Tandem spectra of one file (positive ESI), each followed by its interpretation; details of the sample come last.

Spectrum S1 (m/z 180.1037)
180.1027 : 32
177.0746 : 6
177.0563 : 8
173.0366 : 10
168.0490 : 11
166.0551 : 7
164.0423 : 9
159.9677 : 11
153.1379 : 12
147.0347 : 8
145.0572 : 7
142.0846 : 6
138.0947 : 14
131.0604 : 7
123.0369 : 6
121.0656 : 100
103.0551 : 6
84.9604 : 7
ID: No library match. Formula: undetermined. By mass alone: 121.0656 C8H9O+, 103.0551 C8H7+. Retention 1.6 min.

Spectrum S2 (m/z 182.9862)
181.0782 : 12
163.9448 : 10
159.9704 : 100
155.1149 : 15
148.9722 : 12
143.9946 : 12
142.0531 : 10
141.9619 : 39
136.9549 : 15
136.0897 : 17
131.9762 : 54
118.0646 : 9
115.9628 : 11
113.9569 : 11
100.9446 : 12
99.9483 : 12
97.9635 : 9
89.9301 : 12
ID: Reads as inorganic or metal-containing ion. This scan alone may not settle the call. Retention 1.8 min.

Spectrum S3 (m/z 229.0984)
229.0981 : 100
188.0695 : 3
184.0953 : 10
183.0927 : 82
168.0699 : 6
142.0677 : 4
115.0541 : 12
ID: Likely CC1=NC(C(=O)O)Cc2c1[nH]c1ccccc21 (C13H12N2O2, [M+H]+). Retention 2.3 min.
Structure candidates for C13H12N2O2 [M+H]+, most likely first: CC1=NC(C(=O)O)Cc2c1[nH]c1ccccc21: 0.72 | not listed: 0.28

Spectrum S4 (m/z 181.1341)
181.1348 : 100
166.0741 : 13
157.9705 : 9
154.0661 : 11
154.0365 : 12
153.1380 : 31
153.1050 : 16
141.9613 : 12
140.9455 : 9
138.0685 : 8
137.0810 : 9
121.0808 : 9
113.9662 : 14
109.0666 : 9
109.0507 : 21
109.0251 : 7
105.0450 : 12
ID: The ion is C10H17N2O+. This scan alone may not settle the call. Retention 3.9 min.

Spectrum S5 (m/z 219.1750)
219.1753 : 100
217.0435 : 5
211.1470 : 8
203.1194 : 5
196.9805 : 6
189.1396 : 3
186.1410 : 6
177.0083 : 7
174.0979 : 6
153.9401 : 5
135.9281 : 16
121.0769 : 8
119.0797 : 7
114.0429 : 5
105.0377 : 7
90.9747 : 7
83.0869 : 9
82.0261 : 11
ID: Best ion formula, uncertain: C15H23O+. This scan alone may not settle the call. Retention 4.9 min.

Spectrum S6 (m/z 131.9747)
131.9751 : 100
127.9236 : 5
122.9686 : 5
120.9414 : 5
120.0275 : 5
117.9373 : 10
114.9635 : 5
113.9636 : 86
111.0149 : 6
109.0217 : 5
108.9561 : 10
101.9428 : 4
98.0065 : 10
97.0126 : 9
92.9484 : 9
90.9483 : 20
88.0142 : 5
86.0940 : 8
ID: Reads as inorganic or metal-containing ion. This scan alone may not settle the call. Retention 10.2 min.

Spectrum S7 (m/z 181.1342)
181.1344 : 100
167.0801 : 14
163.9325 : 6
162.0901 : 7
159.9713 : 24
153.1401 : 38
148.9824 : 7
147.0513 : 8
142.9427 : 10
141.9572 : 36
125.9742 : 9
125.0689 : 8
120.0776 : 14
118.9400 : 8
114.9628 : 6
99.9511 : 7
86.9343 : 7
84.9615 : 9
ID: Best ion formula, uncertain: C10H17N2O+. This scan alone may not settle the call. Retention 11.0 min.

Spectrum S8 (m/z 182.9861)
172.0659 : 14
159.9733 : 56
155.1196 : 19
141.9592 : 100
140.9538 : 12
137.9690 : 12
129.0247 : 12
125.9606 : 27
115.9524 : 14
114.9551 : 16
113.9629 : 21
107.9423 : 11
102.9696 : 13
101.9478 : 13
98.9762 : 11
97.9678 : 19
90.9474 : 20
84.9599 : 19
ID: Reads as inorganic or metal-containing ion. This scan alone may not settle the call. Retention 12.4 min.

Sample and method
Organism listed for the study: Homo sapiens
MS platform: maXis
Setting: anaerobic
Material: culture supernatant
Strain: Bacteroides dorei CL02T00C15
Medium: reinforced clostridial medium
Method: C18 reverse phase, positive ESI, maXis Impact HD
Extract: SPE, 100% methanol elution
Data set: HMP cultures full set
Accession: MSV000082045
